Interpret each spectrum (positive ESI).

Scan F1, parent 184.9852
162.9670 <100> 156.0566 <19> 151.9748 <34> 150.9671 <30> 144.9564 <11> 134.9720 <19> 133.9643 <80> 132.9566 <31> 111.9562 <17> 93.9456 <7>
Reads as inorganic or metal-containing ion. Confidence 0.80. RT 8.2 min.

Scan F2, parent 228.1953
228.1968 <44> [C13H26NO2+ (precursor)] 210.1858 <100> 210.1682 <37> 193.1582 <32> [C13H21O+ (loss of H2O + NH3)] 175.1478 <59> [C13H19+ (loss of 2 H2O + NH3)] 109.1007 <37> [C8H13+] 101.1149 <26> 100.1116 <35> [C6H14N+] 95.0852 <38> [C7H11+] 83.0851 <18> [C6H11+]
Ion C13H26NO2+, likely [M+H]+ of C13H25NO2; structure open. Confidence 0.85. RT 8.2 min.
Possible structures for C13H25NO2 [M+H]+ (probability): 13-aminotridec-8-enoic acid, NCCCCC=CCCCCCCC(=O)O, p=35% | other, p=65%

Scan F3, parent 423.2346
423.2347 <100> [C21H36NaO7+ (precursor)] 391.2081 <1> [C20H32NaO6+ (loss of CH4O)] 356.1382 <4> 338.1268 <1> 257.1259 <1> 251.1251 <14> [C12H20NaO4+] 229.1435 <5> [C12H21O4+] 213.1118 <1> [C11H17O4+] 195.0987 <11> [C9H16NaO3+] 189.0283 <1>
Best ion formula, uncertain: C21H36NaO7+. RT 8.2 min.

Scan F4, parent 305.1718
305.1720 <100> [C16H26NaO4+ (precursor)] 287.2003 <3> 287.1647 <2> 269.1894 <1> 259.1686 <1> 247.1662 <8> [C14H24NaO2+ (loss of C2H2O2)] 245.1546 <1> 125.0960 <2> [C8H13O+] 123.0408 <5> [C5H8NaO2+] 109.1012 <1> [C8H13+]
Ion C16H26NaO4+, likely [M+Na]+ of C16H26O4; structure open. Confidence 0.73. RT 8.3 min.

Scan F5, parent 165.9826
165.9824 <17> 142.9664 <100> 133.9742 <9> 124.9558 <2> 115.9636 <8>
Reads as inorganic or metal-containing ion. Confidence 0.80. RT 8.3 min.

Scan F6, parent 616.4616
233.1790 <8> 175.1323 <27> [C9H19O3+] 135.1014 <5> [C6H15O3+] 133.0858 <3> 117.0906 <100> [C6H13O2+] 115.0749 <10> [C6H11O2+] 101.0959 <4> [C6H13O+] 99.0799 <6> [C6H11O+] 59.0488 <75> [C3H7O+] 57.0332 <5> [C3H5O+]
[M+NH4]+ of C30H62O11, probably PPG (10), CC(O)COC(C)COC(C)COC(C)COC(C)COC(C)COC(C)COC(C)COC(C)COC(C)CO. Class: Organooxygen compounds. Confidence 0.81. RT 8.4 min.
Possible structures for C30H62O11 [M+NH4]+ (probability): PPG (10), CC(O)COC(C)COC(C)COC(C)COC(C)COC(C)COC(C)COC(C)COC(C)COC(C)CO, p=81% | CC(O)COC(C)COC(C)COC(C)COC(C)COCC(C)OCC(C)OCC(C)OCC(C)OCC(C)O, p=6% | other, p=13%

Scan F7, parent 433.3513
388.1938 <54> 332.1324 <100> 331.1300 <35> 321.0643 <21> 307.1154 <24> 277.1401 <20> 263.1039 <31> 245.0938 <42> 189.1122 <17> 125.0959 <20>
Fragments with one fitting formula: 125.0959 C8H13O+. Formula: undetermined. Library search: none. RT 8.4 min.

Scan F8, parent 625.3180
625.3156 <99> [C30H50NaO12+ (precursor)] 501.9207 <7> 451.2248 <7> 442.8077 <7> 437.2125 <100> [C21H34NaO8+] 425.2724 <26> [C20H41O9+] 397.2432 <32> [C18H37O9+] 227.1254 <21> [C10H20NaO4+] 211.0935 <47> [C9H16NaO4+] 181.2262 <7>
Best ion formula, uncertain: C30H50NaO12+. RT 8.5 min.

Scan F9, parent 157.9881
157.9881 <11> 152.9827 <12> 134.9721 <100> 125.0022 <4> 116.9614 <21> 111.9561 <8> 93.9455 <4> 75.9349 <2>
Reads as inorganic or metal-containing ion. Confidence 0.80. RT 8.6 min.

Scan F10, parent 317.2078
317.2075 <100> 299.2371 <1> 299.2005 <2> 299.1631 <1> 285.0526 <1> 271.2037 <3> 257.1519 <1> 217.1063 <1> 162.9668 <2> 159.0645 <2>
Best ion formula, uncertain: C18H30NaO3+. The call may need more than this one scan. RT 8.7 min.

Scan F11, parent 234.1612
234.1615 <100> [C12H25ClNO+ (precursor)] 198.1847 <20> [C12H24NO+ (loss of HCl)] 181.1582 <14> 163.1477 <21> 121.1008 <4> [C9H13+] 114.0908 <6> [C6H12NO+] 111.0801 <4> [C7H11O+] 100.0752 <4> [C5H10NO+] 97.1007 <8> [C7H13+] 83.0851 <8> [C6H11+]
Best ion formula, uncertain: C12H25ClNO+. Confidence 0.79. RT 8.7 min.

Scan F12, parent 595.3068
595.3036 <100> [C29H48NaO11+ (precursor)] 437.2111 <7> [C21H34NaO8+] 423.1975 <21> [C20H32NaO8+] 421.2193 <21> 407.2031 <35> [C20H32NaO7+] 227.1263 <5> [C12H19O4+] 213.1117 <5> [C11H17O4+] 211.0944 <13> 195.0991 <11> [C9H16NaO3+] 166.9189 <7>
Best ion formula, uncertain: C29H48NaO11+. Confidence 0.63. RT 8.7 min.

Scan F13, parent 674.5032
233.1736 <8> [C12H25O4+] 175.1323 <24> [C9H19O3+] 135.1011 <3> 117.0905 <100> [C6H13O2+] 115.0748 <12> [C6H11O2+] 101.0953 <3> 99.0801 <6> [C6H11O+] 59.0496 <61> [C3H7O+] 59.0466 <12> 57.0340 <4> [C3H5O+]
[M+NH4]+ of C33H68O12, probably PPG (11), CC(O)COC(C)COC(C)COC(C)COC(C)COC(C)COC(C)COC(C)COC(C)COC(C)COC(C)CO. Class: Organooxygen compounds. Confidence 0.88. RT 8.7 min.
Possible structures for C33H68O12 [M+NH4]+ (probability): PPG (11), CC(O)COC(C)COC(C)COC(C)COC(C)COC(C)COC(C)COC(C)COC(C)COC(C)COC(C)CO, p=88% | other, p=12%

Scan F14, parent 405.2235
405.2217 <100> [C21H34NaO6+ (precursor)] 387.2504 <1> 223.0933 <41> [C10H16NaO4+] 222.0855 <32> 221.0775 <1> 166.0588 <1> 109.1012 <1> 69.0443 <12>
Ion C21H34NaO6+, likely [M+Na]+ of C21H34O6; structure open. This scan alone may not settle the call. Confidence 0.71. RT 8.9 min.

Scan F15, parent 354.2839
337.2103 <8> 331.1387 <7> 313.1468 <5> 300.0729 <5> 210.1481 <19> 209.1650 <6> 163.1326 <10> [C8H19O3+] 103.0749 <100> [C5H11O2+] 87.0442 <10> [C4H7O2+] 59.0498 <5> [C3H7O+]
Ion C17H40NO6+, likely [M+NH4]+ of C17H36O6; structure open. This scan alone may not settle the call. Confidence 0.88. RT 8.9 min.
Possible structures for C17H36O6 [M+NH4]+ (probability): CCCCOCCOCCOCOCCOCCOCCCC, p=38% | other, p=62%

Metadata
Source given for the study: environmental samples
Acquired on: LTQ Orbitrap Elite
Sample: setting: coastal air; site: Border Field; material: aerosol; method: LC-MS/MS positive mode, LTQ Orbitrap Elite; latitude and longitude as deposited: 32.54 N, 117.12 W
Title: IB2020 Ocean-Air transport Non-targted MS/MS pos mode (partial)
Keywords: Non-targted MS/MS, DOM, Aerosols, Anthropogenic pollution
